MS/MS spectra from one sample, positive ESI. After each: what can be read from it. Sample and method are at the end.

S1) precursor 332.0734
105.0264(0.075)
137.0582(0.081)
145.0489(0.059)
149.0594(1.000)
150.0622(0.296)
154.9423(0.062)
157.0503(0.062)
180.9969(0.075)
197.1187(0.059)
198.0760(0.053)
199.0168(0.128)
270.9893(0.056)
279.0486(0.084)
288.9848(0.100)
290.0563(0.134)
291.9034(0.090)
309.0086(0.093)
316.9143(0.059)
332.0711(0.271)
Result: Ion formula probably C14H15NNaO7+. This ion alone may not settle the call. Observed at 1.1 min.
Peak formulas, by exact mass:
  m/z 332.0711 C14H15NNaO7+ precursor
  m/z 198.0760 C9H12NO4+
  m/z 157.0503 C7H9O4+
  m/z 149.0594 C9H9O2+
  m/z 145.0489 C6H9O4+

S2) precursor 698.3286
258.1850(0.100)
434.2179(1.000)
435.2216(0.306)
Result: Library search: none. Formula candidates: C34H53NO12P+, score 0.30. Observed at 2.2 min.

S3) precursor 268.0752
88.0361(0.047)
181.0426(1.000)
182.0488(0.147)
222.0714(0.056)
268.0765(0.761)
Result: [M+H]+ of C11H13N3O3S, probably COc1ccc2nc(SCC(N)C(=O)O)[nH]c2c1. Observed at 1.5 min.
Peak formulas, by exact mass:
  m/z 268.0765 C11H14N3O3S+ precursor
  m/z 181.0426 C8H9N2OS+ (C3H5NO2 lost)
Ranked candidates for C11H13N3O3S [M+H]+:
  COc1ccc2nc(SCC(N)C(=O)O)[nH]c2c1 (71%)
  not listed (29%)

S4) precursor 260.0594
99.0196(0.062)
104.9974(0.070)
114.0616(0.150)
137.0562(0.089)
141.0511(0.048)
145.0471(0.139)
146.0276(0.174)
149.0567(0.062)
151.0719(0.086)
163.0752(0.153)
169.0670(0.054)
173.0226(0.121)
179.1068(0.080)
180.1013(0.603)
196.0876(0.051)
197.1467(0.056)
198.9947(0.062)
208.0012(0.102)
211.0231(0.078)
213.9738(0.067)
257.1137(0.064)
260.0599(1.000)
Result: Likely formula C10H13NO5S ([M+H]+, ion C10H14NO5S+). A better scan would help confirm this. Observed at 0.4 min.
Peak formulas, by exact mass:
  m/z 260.0599 C10H14NO5S+ precursor
  m/z 180.1013 C10H14NO2+ (SO3 lost)
  m/z 169.0670 C9H13OS+ (CHNO4 lost)
  m/z 163.0752 C10H11O2+ (H3NO3S lost)
  m/z 146.0276 C5H8NO2S+
Ranked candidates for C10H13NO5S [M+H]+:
  CC1NCCc2cc(OS(=O)(=O)O)c(O)cc21 (in silico) (8%)
  CC1NCCc2cc(O)c(OS(=O)(=O)O)cc21 (in silico) (6%)
  not listed (86%)

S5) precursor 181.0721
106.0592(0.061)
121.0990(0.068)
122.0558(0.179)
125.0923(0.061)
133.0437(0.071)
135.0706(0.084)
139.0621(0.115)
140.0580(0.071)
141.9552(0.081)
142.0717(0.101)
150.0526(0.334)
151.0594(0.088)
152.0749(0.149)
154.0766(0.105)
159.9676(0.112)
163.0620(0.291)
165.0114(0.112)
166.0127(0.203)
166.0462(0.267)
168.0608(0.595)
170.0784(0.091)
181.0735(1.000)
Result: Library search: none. No confident formula. Neutral losses: H2O to 163.0620, C2H2O to 139.0621. Observed at 2.6 min.

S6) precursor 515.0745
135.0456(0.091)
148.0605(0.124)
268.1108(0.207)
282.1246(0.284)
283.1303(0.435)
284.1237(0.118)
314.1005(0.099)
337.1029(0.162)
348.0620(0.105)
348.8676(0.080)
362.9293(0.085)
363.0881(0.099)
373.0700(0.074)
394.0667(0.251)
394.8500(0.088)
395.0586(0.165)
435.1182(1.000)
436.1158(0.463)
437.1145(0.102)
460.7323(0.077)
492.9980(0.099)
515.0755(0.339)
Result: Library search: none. No confident formula. Neutral losses: SO3 to 435.1182. Observed at 2.0 min.

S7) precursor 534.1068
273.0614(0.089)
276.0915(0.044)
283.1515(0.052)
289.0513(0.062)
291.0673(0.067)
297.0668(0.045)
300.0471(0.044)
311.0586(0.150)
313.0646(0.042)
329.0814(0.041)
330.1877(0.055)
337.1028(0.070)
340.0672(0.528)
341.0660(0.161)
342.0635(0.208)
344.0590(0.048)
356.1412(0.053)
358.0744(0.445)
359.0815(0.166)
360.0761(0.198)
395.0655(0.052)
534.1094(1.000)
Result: Ion formula probably C24H22ClFN3O8+. Observed at 2.7 min.
Peak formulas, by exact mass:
  m/z 534.1094 C24H22ClFN3O8+ precursor
  m/z 358.0744 C18H14ClFN3O2+

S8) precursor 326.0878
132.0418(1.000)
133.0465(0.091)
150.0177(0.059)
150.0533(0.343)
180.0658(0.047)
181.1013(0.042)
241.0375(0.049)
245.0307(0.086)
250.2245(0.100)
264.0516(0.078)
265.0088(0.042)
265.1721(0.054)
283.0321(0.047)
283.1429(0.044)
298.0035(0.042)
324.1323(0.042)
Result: Ion formula probably C14H16NO8+. Observed at 1.6 min.
Peak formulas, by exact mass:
  m/z 264.0516 C12H10NO6+ (C2H6O2 lost)
  m/z 180.0658 C9H10NO3+
  m/z 150.0533 C8H8NO2+
  m/z 150.0177 C7H4NO3+

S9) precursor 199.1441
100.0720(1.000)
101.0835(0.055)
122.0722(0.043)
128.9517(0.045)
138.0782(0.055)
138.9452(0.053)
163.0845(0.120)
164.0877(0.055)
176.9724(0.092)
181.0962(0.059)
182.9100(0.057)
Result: Ion formula probably C10H19N2O2+. This ion alone may not settle the call. Some main peaks are unassigned, so the spectrum may be mixed. Observed at 0.7 min.

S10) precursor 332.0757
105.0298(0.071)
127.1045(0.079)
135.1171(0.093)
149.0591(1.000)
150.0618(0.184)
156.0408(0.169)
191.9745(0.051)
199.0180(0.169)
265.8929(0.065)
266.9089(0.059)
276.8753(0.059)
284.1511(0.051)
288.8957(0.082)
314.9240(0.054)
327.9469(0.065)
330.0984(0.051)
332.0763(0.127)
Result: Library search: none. No confident formula. Neutral losses: C6H8O6 to 156.0408. Observed at 1.9 min.

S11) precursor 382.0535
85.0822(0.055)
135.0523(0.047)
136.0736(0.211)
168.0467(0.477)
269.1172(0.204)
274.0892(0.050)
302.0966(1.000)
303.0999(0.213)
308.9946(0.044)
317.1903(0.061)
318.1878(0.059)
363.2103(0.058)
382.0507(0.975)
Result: Likely formula C15H15N3O5S2 ([M+H]+, ion C15H16N3O5S2+). Observed at 2.2 min.
Peak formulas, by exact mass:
  m/z 382.0507 C15H16N3O5S2+ precursor
  m/z 302.0966 C15H16N3O2S+ (SO3 lost)
  m/z 168.0467 C8H10NOS+
  m/z 136.0736 C8H10NO+
Ranked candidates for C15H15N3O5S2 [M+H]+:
  COc1ccnc(CSc2nc3c(OS(=O)(=O)O)cccc3[nH]2)c1C (in silico) (15%)
  COc1ccnc(CSc2nc3ccc(OS(=O)(=O)O)cc3[nH]2)c1C (in silico) (4%)
  not listed (81%)

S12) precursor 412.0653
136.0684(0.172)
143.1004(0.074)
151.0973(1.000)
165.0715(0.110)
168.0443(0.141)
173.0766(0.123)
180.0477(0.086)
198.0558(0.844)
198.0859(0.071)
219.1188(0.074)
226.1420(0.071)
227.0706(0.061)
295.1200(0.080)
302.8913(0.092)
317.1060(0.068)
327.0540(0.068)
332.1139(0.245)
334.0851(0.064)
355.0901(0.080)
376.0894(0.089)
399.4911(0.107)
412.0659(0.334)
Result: Ion formula probably C16H18N3O6S2+. A better scan would help confirm this. Observed at 2.2 min.

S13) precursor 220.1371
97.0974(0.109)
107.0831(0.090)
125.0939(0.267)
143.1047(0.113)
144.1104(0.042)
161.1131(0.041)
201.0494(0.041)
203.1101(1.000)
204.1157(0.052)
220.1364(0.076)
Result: Ion formula probably C10H22NO2S+. This ion alone may not settle the call. Observed at 2.8 min.
Peak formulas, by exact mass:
  m/z 220.1364 C10H22NO2S+ precursor
  m/z 203.1101 C10H19O2S+ (NH3 lost)
  m/z 143.1047 C8H15O2+ (C2H7NS lost)
  m/z 125.0939 C8H13O+ (C2H9NOS lost)

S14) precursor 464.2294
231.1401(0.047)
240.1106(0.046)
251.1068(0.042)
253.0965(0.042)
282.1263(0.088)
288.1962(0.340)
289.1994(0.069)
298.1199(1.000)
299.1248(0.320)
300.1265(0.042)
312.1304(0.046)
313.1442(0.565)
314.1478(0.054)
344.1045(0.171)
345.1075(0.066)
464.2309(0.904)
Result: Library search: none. No confident formula. Neutral losses: C6H8O6 to 288.1962. Observed at 2.3 min.

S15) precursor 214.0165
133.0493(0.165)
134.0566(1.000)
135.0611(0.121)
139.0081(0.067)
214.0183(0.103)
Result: Ion formula C8H8NO4S+; adduct and structure open. A better scan would help confirm this. Some main peaks are unassigned, so the spectrum may be mixed. Observed at 1.4 min.

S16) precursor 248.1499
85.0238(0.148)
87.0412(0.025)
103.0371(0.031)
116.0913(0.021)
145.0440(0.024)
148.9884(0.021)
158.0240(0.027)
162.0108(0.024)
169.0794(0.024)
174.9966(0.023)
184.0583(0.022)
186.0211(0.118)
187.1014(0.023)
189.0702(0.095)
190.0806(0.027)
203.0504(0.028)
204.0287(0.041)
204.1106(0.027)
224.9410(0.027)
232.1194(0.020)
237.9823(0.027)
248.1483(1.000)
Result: Ion formula probably C11H22NO5+. Observed at 0.4 min.

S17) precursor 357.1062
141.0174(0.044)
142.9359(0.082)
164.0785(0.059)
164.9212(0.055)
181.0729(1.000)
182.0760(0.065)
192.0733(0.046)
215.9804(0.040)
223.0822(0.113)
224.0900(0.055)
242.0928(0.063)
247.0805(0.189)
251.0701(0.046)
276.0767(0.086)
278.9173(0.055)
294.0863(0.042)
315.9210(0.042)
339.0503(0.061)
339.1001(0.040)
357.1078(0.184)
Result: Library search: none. Formula candidates: C18H17N2O6+, score 0.43; C10H21N4O8S+, score 0.10. Neutral losses: C6H8O6 to 181.0729. Observed at 0.9 min.

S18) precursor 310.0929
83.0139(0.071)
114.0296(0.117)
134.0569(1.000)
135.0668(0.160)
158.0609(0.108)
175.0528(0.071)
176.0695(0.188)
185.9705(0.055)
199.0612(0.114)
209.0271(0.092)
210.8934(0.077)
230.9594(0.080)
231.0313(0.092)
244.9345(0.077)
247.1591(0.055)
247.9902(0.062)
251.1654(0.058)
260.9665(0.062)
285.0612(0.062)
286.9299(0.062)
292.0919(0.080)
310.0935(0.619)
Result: Ion formula probably C14H16NO7+. A better scan would help confirm this. Observed at 1.1 min.
Peak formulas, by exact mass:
  m/z 310.0935 C14H16NO7+ precursor
  m/z 176.0695 C10H10NO2+
  m/z 158.0609 C10H8NO+
  m/z 83.0139 C4H3O2+

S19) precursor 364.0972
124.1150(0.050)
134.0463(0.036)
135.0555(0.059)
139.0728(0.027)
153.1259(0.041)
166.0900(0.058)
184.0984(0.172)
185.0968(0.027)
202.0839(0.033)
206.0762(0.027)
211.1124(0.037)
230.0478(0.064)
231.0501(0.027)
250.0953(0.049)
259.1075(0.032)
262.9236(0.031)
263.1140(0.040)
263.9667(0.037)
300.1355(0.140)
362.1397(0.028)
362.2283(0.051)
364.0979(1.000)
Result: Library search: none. Formula candidates: C16H18N3O5S+, score 0.13. Observed at 2.4 min.

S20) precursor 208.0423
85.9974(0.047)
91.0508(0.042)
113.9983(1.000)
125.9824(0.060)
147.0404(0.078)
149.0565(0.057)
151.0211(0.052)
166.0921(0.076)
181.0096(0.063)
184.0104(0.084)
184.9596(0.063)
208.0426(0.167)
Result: Ion formula probably C10H10NO2S+. Possibly formed in the source. Some main peaks are unassigned, so the spectrum may be mixed. Observed at 2.2 min.

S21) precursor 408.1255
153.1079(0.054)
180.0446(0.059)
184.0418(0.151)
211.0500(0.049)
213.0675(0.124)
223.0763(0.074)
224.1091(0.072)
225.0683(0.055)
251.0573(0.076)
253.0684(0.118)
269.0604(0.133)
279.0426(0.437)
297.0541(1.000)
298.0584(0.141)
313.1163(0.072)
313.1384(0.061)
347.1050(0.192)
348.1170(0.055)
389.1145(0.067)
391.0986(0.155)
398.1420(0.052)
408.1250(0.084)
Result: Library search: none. Formula candidates: C21H21F3NO2S+, score 0.15. Neutral losses: NH3 to 391.0986. Observed at 2.3 min.

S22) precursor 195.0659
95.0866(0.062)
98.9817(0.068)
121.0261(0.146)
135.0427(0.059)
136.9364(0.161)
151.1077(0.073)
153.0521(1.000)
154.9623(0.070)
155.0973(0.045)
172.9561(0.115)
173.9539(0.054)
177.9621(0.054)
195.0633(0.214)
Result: Ion formula probably C10H11O4+. A better scan would help confirm this. Some main peaks are unassigned, so the spectrum may be mixed. Observed at 1.3 min.

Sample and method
Sample origin: Homo sapiens
MS platform: maXis
Material: urine
Clinical group: healthy
Title: DrugMetabolism
Accession: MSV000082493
